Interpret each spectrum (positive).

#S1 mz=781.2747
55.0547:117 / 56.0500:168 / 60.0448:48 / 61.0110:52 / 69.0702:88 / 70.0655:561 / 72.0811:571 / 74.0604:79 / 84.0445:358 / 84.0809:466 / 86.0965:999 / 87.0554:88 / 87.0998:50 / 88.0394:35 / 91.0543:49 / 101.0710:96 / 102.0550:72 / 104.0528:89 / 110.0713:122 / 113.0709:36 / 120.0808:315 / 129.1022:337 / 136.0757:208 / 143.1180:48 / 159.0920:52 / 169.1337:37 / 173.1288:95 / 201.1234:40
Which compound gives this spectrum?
Fragments with one fitting formula: 159.0920 C10H11N2+, 120.0808 C8H10N+, 110.0713 C5H8N3+, 102.0550 C4H8NO2+, 101.0710 C4H9N2O+, 87.0554 C3H7N2O+, 86.0965 C5H12N+, 84.0809 C5H10N+, 84.0445 C4H6NO+, 74.0604 C3H8NO+, 72.0811 C4H10N+, 70.0655 C4H8N+, 69.0702 C5H9+, 56.0500 C3H6N+, 55.0547 C4H7+. Often a marker: 120.0808 (phenylalanine immonium), 86.0965 (leucine or isoleucine immonium), 84.0809 (lysine or pipecolate immonium); isomers are possible. Retention time: 4.6 min.

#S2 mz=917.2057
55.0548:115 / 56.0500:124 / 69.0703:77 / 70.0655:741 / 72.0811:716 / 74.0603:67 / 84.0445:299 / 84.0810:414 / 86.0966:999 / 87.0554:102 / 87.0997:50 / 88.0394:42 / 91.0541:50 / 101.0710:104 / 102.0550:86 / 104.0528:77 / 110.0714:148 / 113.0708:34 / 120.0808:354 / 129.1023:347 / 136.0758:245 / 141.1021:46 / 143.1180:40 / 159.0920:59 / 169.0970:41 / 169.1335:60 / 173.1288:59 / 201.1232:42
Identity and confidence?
Fragments with one fitting formula: 159.0920 C10H11N2+, 120.0808 C8H10N+, 110.0714 C5H8N3+, 102.0550 C4H8NO2+, 101.0710 C4H9N2O+, 87.0554 C3H7N2O+, 86.0966 C5H12N+, 84.0810 C5H10N+, 84.0445 C4H6NO+, 74.0603 C3H8NO+, 72.0811 C4H10N+, 70.0655 C4H8N+, 69.0703 C5H9+, 56.0500 C3H6N+, 55.0548 C4H7+. Often a marker: 120.0808 (phenylalanine immonium), 86.0966 (leucine or isoleucine immonium), 84.0810 (lysine or pipecolate immonium); isomers are possible. Retention time: 4.6 min.

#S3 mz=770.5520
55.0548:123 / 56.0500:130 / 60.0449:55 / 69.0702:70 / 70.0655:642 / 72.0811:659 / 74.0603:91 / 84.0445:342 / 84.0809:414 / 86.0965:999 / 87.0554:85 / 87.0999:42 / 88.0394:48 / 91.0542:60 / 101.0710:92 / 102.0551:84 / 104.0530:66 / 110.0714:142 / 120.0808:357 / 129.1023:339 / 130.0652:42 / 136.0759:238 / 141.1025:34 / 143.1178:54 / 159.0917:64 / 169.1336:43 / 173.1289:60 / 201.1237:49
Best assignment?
Fragments with one fitting formula: 159.0917 C10H11N2+, 136.0759 C8H10NO+, 120.0808 C8H10N+, 110.0714 C5H8N3+, 102.0551 C4H8NO2+, 101.0710 C4H9N2O+, 91.0542 C7H7+, 87.0554 C3H7N2O+, 86.0965 C5H12N+, 84.0809 C5H10N+, 84.0445 C4H6NO+, 74.0603 C3H8NO+, 72.0811 C4H10N+, 70.0655 C4H8N+, 69.0702 C5H9+, 60.0449 C2H6NO+, 56.0500 C3H6N+, 55.0548 C4H7+. Often a marker: 136.0759 (tyrosine immonium), 120.0808 (phenylalanine immonium), 86.0965 (leucine or isoleucine immonium); isomers are possible. Retention time: 4.6 min.

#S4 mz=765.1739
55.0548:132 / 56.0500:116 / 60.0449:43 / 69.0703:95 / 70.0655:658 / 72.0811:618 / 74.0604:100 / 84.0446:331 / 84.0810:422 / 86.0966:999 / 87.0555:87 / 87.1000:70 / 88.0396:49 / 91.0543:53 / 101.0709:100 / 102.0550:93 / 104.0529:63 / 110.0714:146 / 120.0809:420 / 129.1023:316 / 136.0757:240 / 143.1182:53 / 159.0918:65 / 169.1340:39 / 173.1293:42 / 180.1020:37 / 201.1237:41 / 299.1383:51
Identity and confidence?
Fragments with one fitting formula: 159.0918 C10H11N2+, 143.1182 C7H15N2O+, 120.0809 C8H10N+, 110.0714 C5H8N3+, 102.0550 C4H8NO2+, 101.0709 C4H9N2O+, 91.0543 C7H7+, 87.0555 C3H7N2O+, 86.0966 C5H12N+, 84.0810 C5H10N+, 84.0446 C4H6NO+, 74.0604 C3H8NO+, 72.0811 C4H10N+, 70.0655 C4H8N+, 69.0703 C5H9+, 56.0500 C3H6N+, 55.0548 C4H7+. Often a marker: 120.0809 (phenylalanine immonium), 86.0966 (leucine or isoleucine immonium), 84.0810 (lysine or pipecolate immonium); isomers are possible. Retention time: 4.6 min.

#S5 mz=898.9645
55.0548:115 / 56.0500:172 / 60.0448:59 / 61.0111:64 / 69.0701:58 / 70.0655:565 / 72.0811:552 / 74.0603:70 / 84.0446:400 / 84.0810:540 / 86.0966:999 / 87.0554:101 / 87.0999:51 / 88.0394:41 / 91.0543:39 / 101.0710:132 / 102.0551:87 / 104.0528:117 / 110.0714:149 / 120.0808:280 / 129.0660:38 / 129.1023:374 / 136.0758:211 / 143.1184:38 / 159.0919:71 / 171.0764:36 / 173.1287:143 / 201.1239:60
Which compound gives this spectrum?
Fragments with one fitting formula: 159.0919 C10H11N2+, 120.0808 C8H10N+, 110.0714 C5H8N3+, 102.0551 C4H8NO2+, 101.0710 C4H9N2O+, 87.0554 C3H7N2O+, 86.0966 C5H12N+, 84.0810 C5H10N+, 84.0446 C4H6NO+, 74.0603 C3H8NO+, 72.0811 C4H10N+, 70.0655 C4H8N+, 69.0701 C5H9+, 60.0448 C2H6NO+, 56.0500 C3H6N+, 55.0548 C4H7+. Often a marker: 120.0808 (phenylalanine immonium), 86.0966 (leucine or isoleucine immonium), 84.0810 (lysine or pipecolate immonium); isomers are possible. Retention time: 4.7 min.

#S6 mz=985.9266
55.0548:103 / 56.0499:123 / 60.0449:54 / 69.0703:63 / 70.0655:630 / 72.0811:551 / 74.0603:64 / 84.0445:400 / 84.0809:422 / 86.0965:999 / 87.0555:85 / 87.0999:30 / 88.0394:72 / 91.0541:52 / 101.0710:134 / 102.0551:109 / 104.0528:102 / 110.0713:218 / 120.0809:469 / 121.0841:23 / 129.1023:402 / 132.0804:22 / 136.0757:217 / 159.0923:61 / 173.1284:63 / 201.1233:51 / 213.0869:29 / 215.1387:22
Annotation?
Fragments with one fitting formula: 159.0923 C10H11N2+, 120.0809 C8H10N+, 110.0713 C5H8N3+, 102.0551 C4H8NO2+, 101.0710 C4H9N2O+, 91.0541 C7H7+, 88.0394 C3H6NO2+, 87.0555 C3H7N2O+, 86.0965 C5H12N+, 84.0809 C5H10N+, 84.0445 C4H6NO+, 74.0603 C3H8NO+, 72.0811 C4H10N+, 70.0655 C4H8N+, 69.0703 C5H9+, 60.0449 C2H6NO+, 56.0499 C3H6N+, 55.0548 C4H7+. Often a marker: 120.0809 (phenylalanine immonium), 110.0713 (histidine immonium), 86.0965 (leucine or isoleucine immonium); isomers are possible. Retention time: 4.7 min.

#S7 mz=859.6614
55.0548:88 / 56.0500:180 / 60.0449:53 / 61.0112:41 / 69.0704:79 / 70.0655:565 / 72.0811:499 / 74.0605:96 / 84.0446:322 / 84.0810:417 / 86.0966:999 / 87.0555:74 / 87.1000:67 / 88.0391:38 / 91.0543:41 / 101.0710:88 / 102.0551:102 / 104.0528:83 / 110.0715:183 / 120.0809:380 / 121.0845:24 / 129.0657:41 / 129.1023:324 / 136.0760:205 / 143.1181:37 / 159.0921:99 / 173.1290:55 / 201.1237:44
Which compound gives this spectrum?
Fragments with one fitting formula: 159.0921 C10H11N2+, 136.0760 C8H10NO+, 120.0809 C8H10N+, 102.0551 C4H8NO2+, 101.0710 C4H9N2O+, 87.0555 C3H7N2O+, 86.0966 C5H12N+, 84.0810 C5H10N+, 84.0446 C4H6NO+, 74.0605 C3H8NO+, 72.0811 C4H10N+, 70.0655 C4H8N+, 69.0704 C5H9+, 60.0449 C2H6NO+, 56.0500 C3H6N+, 55.0548 C4H7+. Often a marker: 136.0760 (tyrosine immonium), 120.0809 (phenylalanine immonium), 86.0966 (leucine or isoleucine immonium); isomers are possible. Retention time: 4.7 min.

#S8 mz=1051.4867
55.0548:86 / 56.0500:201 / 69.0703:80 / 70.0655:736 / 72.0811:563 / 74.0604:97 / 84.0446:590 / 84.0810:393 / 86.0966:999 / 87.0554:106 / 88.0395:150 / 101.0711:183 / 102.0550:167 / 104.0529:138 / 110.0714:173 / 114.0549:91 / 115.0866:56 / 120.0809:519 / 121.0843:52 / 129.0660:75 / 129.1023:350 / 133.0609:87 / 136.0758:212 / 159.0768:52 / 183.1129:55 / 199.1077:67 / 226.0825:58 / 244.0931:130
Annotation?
Fragments with one fitting formula: 159.0768 C6H11N2O3+, 129.0660 C5H9N2O2+, 120.0809 C8H10N+, 115.0866 C5H11N2O+, 114.0549 C5H8NO2+, 110.0714 C5H8N3+, 102.0550 C4H8NO2+, 101.0711 C4H9N2O+, 88.0395 C3H6NO2+, 87.0554 C3H7N2O+, 86.0966 C5H12N+, 84.0810 C5H10N+, 84.0446 C4H6NO+, 74.0604 C3H8NO+, 72.0811 C4H10N+, 70.0655 C4H8N+, 69.0703 C5H9+, 56.0500 C3H6N+, 55.0548 C4H7+. Often a marker: 120.0809 (phenylalanine immonium), 110.0714 (histidine immonium), 86.0966 (leucine or isoleucine immonium); isomers are possible. Retention time: 4.8 min.

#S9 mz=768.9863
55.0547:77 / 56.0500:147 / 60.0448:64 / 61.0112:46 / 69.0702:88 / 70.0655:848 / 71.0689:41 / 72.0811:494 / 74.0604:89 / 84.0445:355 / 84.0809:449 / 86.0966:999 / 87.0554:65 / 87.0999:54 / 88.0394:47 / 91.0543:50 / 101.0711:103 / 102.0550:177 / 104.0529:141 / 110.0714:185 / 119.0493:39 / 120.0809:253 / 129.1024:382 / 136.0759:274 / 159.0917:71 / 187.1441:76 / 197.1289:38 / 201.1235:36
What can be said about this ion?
Fragments with one fitting formula: 159.0917 C10H11N2+, 136.0759 C8H10NO+, 120.0809 C8H10N+, 110.0714 C5H8N3+, 102.0550 C4H8NO2+, 101.0711 C4H9N2O+, 91.0543 C7H7+, 87.0554 C3H7N2O+, 86.0966 C5H12N+, 84.0809 C5H10N+, 84.0445 C4H6NO+, 74.0604 C3H8NO+, 72.0811 C4H10N+, 70.0655 C4H8N+, 69.0702 C5H9+, 60.0448 C2H6NO+, 56.0500 C3H6N+, 55.0547 C4H7+. Often a marker: 136.0759 (tyrosine immonium), 120.0809 (phenylalanine immonium), 110.0714 (histidine immonium); isomers are possible. Retention time: 4.8 min.

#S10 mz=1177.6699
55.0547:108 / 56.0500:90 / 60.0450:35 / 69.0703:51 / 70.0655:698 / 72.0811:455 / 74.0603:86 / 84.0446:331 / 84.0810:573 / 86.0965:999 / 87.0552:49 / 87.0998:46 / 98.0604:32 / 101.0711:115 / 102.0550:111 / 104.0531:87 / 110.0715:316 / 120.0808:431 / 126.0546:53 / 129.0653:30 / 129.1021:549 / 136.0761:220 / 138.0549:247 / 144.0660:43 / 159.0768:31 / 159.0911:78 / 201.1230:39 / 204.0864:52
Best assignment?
Fragments with one fitting formula: 159.0911 C10H11N2+, 136.0761 C8H10NO+, 120.0808 C8H10N+, 102.0550 C4H8NO2+, 101.0711 C4H9N2O+, 86.0965 C5H12N+, 84.0810 C5H10N+, 84.0446 C4H6NO+, 74.0603 C3H8NO+, 72.0811 C4H10N+, 70.0655 C4H8N+, 69.0703 C5H9+, 56.0500 C3H6N+, 55.0547 C4H7+. Often a marker: 136.0761 (tyrosine immonium), 120.0808 (phenylalanine immonium), 86.0965 (leucine or isoleucine immonium); isomers are possible. Retention time: 5.0 min.

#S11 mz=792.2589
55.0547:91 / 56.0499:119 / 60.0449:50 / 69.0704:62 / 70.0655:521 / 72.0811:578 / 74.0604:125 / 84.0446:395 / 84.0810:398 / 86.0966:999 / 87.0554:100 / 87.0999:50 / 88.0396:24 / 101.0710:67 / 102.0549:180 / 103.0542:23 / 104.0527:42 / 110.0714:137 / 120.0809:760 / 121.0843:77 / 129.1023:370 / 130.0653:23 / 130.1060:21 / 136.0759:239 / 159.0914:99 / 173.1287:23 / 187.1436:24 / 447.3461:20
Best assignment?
Fragments with one fitting formula: 159.0914 C10H11N2+, 136.0759 C8H10NO+, 120.0809 C8H10N+, 110.0714 C5H8N3+, 102.0549 C4H8NO2+, 101.0710 C4H9N2O+, 87.0554 C3H7N2O+, 86.0966 C5H12N+, 84.0810 C5H10N+, 84.0446 C4H6NO+, 74.0604 C3H8NO+, 72.0811 C4H10N+, 70.0655 C4H8N+, 69.0704 C5H9+, 60.0449 C2H6NO+, 56.0499 C3H6N+, 55.0547 C4H7+. Often a marker: 136.0759 (tyrosine immonium), 120.0809 (phenylalanine immonium), 86.0966 (leucine or isoleucine immonium); isomers are possible. Retention time: 5.1 min.

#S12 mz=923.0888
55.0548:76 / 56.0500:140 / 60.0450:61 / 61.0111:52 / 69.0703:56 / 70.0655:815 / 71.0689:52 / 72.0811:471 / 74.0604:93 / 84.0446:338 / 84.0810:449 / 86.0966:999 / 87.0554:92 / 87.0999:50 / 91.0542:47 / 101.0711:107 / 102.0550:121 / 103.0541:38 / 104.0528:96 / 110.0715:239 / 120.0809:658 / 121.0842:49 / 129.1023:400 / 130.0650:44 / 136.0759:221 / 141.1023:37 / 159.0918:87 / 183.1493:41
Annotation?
Fragments with one fitting formula: 159.0918 C10H11N2+, 120.0809 C8H10N+, 102.0550 C4H8NO2+, 101.0711 C4H9N2O+, 87.0554 C3H7N2O+, 86.0966 C5H12N+, 84.0810 C5H10N+, 84.0446 C4H6NO+, 74.0604 C3H8NO+, 72.0811 C4H10N+, 70.0655 C4H8N+, 69.0703 C5H9+, 60.0450 C2H6NO+, 56.0500 C3H6N+, 55.0548 C4H7+. Often a marker: 120.0809 (phenylalanine immonium), 86.0966 (leucine or isoleucine immonium), 84.0810 (lysine or pipecolate immonium); isomers are possible. Retention time: 5.1 min.

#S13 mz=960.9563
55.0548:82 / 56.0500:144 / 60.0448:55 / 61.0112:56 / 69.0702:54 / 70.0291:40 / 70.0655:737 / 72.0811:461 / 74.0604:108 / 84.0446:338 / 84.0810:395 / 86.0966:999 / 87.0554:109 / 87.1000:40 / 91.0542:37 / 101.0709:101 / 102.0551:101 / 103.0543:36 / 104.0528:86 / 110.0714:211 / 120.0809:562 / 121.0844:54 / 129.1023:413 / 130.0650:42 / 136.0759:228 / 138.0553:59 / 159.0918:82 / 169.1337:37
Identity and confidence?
Fragments with one fitting formula: 159.0918 C10H11N2+, 138.0553 C7H8NO2+, 136.0759 C8H10NO+, 120.0809 C8H10N+, 102.0551 C4H8NO2+, 101.0709 C4H9N2O+, 87.0554 C3H7N2O+, 86.0966 C5H12N+, 84.0810 C5H10N+, 84.0446 C4H6NO+, 74.0604 C3H8NO+, 72.0811 C4H10N+, 70.0655 C4H8N+, 69.0702 C5H9+, 60.0448 C2H6NO+, 56.0500 C3H6N+, 55.0548 C4H7+. Often a marker: 136.0759 (tyrosine immonium), 120.0809 (phenylalanine immonium), 86.0966 (leucine or isoleucine immonium); isomers are possible. Retention time: 5.1 min.

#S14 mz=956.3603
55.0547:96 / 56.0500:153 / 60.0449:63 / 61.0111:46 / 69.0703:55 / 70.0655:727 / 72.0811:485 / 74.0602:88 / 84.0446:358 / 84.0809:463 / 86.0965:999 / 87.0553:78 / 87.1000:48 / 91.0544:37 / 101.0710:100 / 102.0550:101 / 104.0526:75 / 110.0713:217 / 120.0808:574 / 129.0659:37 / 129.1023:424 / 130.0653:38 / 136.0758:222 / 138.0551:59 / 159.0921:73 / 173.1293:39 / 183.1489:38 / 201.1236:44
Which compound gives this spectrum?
Fragments with one fitting formula: 159.0921 C10H11N2+, 120.0808 C8H10N+, 110.0713 C5H8N3+, 102.0550 C4H8NO2+, 101.0710 C4H9N2O+, 87.0553 C3H7N2O+, 86.0965 C5H12N+, 84.0809 C5H10N+, 84.0446 C4H6NO+, 74.0602 C3H8NO+, 72.0811 C4H10N+, 70.0655 C4H8N+, 69.0703 C5H9+, 60.0449 C2H6NO+, 56.0500 C3H6N+, 55.0547 C4H7+. Often a marker: 120.0808 (phenylalanine immonium), 110.0713 (histidine immonium), 86.0965 (leucine or isoleucine immonium); isomers are possible. Retention time: 5.1 min.

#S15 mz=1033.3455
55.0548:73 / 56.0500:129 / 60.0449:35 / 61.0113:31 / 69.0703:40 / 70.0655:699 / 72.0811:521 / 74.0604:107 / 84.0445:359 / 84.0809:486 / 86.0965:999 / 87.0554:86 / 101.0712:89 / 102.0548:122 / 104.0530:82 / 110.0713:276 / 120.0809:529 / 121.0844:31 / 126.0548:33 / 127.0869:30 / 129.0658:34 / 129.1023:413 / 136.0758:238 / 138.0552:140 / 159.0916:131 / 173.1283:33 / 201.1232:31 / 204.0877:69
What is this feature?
Fragments with one fitting formula: 159.0916 C10H11N2+, 138.0552 C7H8NO2+, 120.0809 C8H10N+, 110.0713 C5H8N3+, 102.0548 C4H8NO2+, 101.0712 C4H9N2O+, 87.0554 C3H7N2O+, 86.0965 C5H12N+, 84.0809 C5H10N+, 84.0445 C4H6NO+, 74.0604 C3H8NO+, 72.0811 C4H10N+, 70.0655 C4H8N+, 56.0500 C3H6N+, 55.0548 C4H7+. Often a marker: 120.0809 (phenylalanine immonium), 110.0713 (histidine immonium), 86.0965 (leucine or isoleucine immonium); isomers are possible. Retention time: 5.1 min.

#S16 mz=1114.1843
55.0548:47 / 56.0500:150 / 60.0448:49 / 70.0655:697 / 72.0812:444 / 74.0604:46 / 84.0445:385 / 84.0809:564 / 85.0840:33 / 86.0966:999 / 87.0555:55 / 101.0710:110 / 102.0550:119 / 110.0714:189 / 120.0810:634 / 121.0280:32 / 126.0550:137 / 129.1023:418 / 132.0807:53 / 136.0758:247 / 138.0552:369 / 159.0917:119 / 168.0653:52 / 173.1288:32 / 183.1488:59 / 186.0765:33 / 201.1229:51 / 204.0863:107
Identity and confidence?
Fragments with one fitting formula: 159.0917 C10H11N2+, 138.0552 C7H8NO2+, 132.0807 C9H10N+, 120.0810 C8H10N+, 110.0714 C5H8N3+, 102.0550 C4H8NO2+, 101.0710 C4H9N2O+, 87.0555 C3H7N2O+, 86.0966 C5H12N+, 84.0809 C5H10N+, 84.0445 C4H6NO+, 72.0812 C4H10N+, 70.0655 C4H8N+, 56.0500 C3H6N+. Often a marker: 120.0810 (phenylalanine immonium), 110.0714 (histidine immonium), 86.0966 (leucine or isoleucine immonium); isomers are possible. Retention time: 5.1 min.

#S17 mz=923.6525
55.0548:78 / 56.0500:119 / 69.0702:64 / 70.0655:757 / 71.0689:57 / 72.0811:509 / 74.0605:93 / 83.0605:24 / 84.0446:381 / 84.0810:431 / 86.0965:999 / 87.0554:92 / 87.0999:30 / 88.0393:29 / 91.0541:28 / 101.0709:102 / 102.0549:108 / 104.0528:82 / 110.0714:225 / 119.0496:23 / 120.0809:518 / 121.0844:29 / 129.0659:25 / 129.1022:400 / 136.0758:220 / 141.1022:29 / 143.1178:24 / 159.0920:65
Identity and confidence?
Fragments with one fitting formula: 159.0920 C10H11N2+, 120.0809 C8H10N+, 102.0549 C4H8NO2+, 101.0709 C4H9N2O+, 87.0554 C3H7N2O+, 86.0965 C5H12N+, 84.0810 C5H10N+, 84.0446 C4H6NO+, 74.0605 C3H8NO+, 72.0811 C4H10N+, 70.0655 C4H8N+, 69.0702 C5H9+, 56.0500 C3H6N+, 55.0548 C4H7+. Often a marker: 120.0809 (phenylalanine immonium), 86.0965 (leucine or isoleucine immonium), 84.0810 (lysine or pipecolate immonium); isomers are possible. Retention time: 5.2 min.

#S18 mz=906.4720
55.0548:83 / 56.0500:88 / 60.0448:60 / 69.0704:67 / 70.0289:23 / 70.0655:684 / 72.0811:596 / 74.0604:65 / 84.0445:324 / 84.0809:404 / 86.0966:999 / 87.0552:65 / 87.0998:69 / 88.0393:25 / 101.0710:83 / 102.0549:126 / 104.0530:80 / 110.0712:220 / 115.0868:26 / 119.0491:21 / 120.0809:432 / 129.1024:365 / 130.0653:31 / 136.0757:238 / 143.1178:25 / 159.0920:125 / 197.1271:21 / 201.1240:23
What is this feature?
Fragments with one fitting formula: 159.0920 C10H11N2+, 129.1024 C6H13N2O+, 120.0809 C8H10N+, 110.0712 C5H8N3+, 102.0549 C4H8NO2+, 101.0710 C4H9N2O+, 87.0552 C3H7N2O+, 86.0966 C5H12N+, 84.0809 C5H10N+, 84.0445 C4H6NO+, 74.0604 C3H8NO+, 72.0811 C4H10N+, 70.0655 C4H8N+, 69.0704 C5H9+, 60.0448 C2H6NO+, 56.0500 C3H6N+, 55.0548 C4H7+. Often a marker: 120.0809 (phenylalanine immonium), 110.0712 (histidine immonium), 86.0966 (leucine or isoleucine immonium); isomers are possible. Retention time: 5.3 min.

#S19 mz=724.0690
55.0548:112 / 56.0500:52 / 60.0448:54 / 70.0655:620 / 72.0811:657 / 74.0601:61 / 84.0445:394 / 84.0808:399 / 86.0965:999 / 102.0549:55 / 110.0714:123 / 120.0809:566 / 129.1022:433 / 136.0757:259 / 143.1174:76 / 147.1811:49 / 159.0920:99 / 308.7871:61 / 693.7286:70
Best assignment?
Fragments with one fitting formula: 159.0920 C10H11N2+, 120.0809 C8H10N+, 110.0714 C5H8N3+, 102.0549 C4H8NO2+, 86.0965 C5H12N+, 84.0808 C5H10N+, 84.0445 C4H6NO+, 74.0601 C3H8NO+, 72.0811 C4H10N+, 70.0655 C4H8N+, 60.0448 C2H6NO+, 56.0500 C3H6N+, 55.0548 C4H7+. Often a marker: 120.0809 (phenylalanine immonium), 86.0965 (leucine or isoleucine immonium), 84.0808 (lysine or pipecolate immonium); isomers are possible. Retention time: 5.3 min.
